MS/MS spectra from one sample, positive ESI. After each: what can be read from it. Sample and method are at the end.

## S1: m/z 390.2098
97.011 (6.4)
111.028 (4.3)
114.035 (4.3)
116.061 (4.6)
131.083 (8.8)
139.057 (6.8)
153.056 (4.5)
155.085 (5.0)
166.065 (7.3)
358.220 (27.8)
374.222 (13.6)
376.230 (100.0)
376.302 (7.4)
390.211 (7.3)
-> Tentative composition C22H32NO3S+. The call may need more than this one scan. Some main peaks are unassigned, so the spectrum may be mixed. tR 229 s.

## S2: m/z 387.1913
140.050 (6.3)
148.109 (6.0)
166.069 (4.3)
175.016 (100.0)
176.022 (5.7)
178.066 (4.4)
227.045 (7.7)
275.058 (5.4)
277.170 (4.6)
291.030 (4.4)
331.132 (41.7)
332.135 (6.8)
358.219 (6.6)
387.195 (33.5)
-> Tentative composition C19H32O6P+. tR 297 s.
Fragment ions: m/z 387.195 C19H32O6P+ precursor; m/z 331.132 C15H24O6P+ loss of C4H8; m/z 227.045 C10H12O4P+; m/z 175.016 C6H8O4P+
Candidates for C19H31O6P [M+H]+, with the chance of each: CC(C)(C)c1ccc(OP2(=O)OCC(CO)(CO)CO2)c(C(C)(C)C)c1 (in silico) (18%); not listed (82%)

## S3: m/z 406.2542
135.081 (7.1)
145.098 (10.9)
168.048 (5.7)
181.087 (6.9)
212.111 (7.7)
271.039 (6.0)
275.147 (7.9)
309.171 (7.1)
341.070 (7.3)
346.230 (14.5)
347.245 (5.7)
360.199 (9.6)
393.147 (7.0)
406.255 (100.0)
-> Tentative composition C21H37NNaO5+. tR 461 s.

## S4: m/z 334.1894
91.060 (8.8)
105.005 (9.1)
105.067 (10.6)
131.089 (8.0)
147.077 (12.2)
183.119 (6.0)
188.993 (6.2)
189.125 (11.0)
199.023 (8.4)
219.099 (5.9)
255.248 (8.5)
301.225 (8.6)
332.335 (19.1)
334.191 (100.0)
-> Ion formula C18H30ClNNaO+; adduct and structure open. Another ion of the same compound would help confirm this. tR 501 s.

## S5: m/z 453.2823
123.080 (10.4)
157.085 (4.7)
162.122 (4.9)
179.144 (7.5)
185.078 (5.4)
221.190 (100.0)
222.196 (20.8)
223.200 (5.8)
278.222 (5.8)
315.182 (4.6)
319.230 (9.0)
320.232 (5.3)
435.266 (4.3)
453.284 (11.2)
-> Tentative composition C25H41O7+. tR 507 s.
Fragment ions: m/z 453.284 C25H41O7+ precursor; m/z 319.230 C20H31O3+; m/z 315.182 C16H27O6+; m/z 221.190 C15H25O+; m/z 179.144 C12H19O+; m/z 157.085 C8H13O3+; m/z 123.080 C8H11O+

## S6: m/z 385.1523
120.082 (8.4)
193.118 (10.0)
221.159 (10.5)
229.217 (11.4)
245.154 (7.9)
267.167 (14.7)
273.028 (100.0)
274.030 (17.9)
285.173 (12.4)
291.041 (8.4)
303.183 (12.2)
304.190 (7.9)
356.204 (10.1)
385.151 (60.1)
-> Tentatively 2-Ethylhexyl diphenyl phosphate, CCCCC(CC)COP(=O)(Oc1ccccc1)Oc1ccccc1 (C20H27O4P, [M+Na]+). tR 541 s.
Fragment ions: m/z 385.151 C20H27NaO4P+ precursor; m/z 273.028 C12H11NaO4P+
Candidates for C20H27O4P [M+Na]+, with the chance of each: 2-Ethylhexyl diphenyl phosphate, CCCCC(CC)COP(=O)(Oc1ccccc1)Oc1ccccc1 (58%); not listed (42%)

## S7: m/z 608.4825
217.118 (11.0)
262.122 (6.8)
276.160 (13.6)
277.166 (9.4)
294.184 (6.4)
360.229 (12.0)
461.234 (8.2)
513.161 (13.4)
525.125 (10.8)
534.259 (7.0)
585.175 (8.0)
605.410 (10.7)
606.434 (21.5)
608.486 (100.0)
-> Tentative composition C34H67NNaO6+. Another ion of the same compound would help confirm this. tR 695 s.

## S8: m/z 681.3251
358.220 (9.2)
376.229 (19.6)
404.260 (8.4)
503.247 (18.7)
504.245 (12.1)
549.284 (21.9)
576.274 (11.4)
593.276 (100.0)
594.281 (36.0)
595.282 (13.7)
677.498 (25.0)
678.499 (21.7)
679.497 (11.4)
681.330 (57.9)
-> Tentative composition C36H50NaO11+. tR 716 s.
Candidates for C36H50O11 [M+Na]+, with the chance of each: CCC(C)C(=O)OC1C2C(OC(=O)C(C)C)C(C)(C)C(CC(=O)OC)C3(C)C4CCC5(C)C(c6ccoc6)OC(=O)CC5C14OC23O (14%); not listed (86%)

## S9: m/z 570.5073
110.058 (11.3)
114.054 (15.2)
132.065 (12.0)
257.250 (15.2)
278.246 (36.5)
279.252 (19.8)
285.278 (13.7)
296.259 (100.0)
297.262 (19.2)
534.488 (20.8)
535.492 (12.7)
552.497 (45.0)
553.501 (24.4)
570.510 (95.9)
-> A weak lead: Cer 34:1;O4, C34H67NO5, [M+H]+. tR 720 s.
Fragment ions: m/z 570.510 C34H68NO5+ precursor; m/z 552.497 C34H66NO4+ loss of H2O; m/z 534.488 C34H64NO3+ loss of 2 H2O; m/z 296.259 C18H34NO2+; m/z 285.278 C18H37O2+; m/z 278.246 C18H32NO+; m/z 257.250 C16H33O2+; m/z 132.065 C5H10NO3+; m/z 114.054 C5H8NO2+

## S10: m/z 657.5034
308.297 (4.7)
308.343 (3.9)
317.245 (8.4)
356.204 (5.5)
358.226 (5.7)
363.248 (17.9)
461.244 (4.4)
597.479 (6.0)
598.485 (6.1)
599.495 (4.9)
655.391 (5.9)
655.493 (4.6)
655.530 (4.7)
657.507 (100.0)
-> Tentative composition C39H70NaO6+. tR 835 s.

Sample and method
Source: Cyanobacteria
MS platform: maXis
Preparation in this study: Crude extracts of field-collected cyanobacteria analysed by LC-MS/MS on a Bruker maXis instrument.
Study design: A crude extract library of field-collected marine cyanobacteria from Panama and the Red Sea, profiled by LC-MS/MS for natural product discovery. Each run is a different field collection, with no designed comparison between groups.
Sample metadata: method: maXis LC-MS/MS; material: field-collected marine cyanobacteria crude extract
Project: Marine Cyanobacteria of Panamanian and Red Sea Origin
Keywords: cyanobacteria
Repository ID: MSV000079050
